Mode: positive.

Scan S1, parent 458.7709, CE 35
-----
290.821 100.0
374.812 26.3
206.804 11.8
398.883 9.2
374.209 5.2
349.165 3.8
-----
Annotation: Likely inorganic or metal-containing ion. Retention 667 s.

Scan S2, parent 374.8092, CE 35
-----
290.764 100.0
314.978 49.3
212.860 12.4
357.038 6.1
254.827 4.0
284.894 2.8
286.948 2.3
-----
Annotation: Likely inorganic or metal-containing ion. Retention 667 s.

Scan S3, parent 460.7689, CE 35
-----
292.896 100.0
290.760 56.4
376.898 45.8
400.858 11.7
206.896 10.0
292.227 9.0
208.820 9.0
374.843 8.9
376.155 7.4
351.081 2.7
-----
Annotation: Likely inorganic or metal-containing ion. Retention 668 s.

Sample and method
Listed for the study as a whole: Petroselinum crispum, blank sample
Instrument: LTQ-FT (Thermo Fisher Scientific)
Sample: treatment: cultivation shelf grown, 15N labeled; organism: Petroselinum crispum; cultivar: Paramount
Data set: LC-MS analysis of parsley
Repository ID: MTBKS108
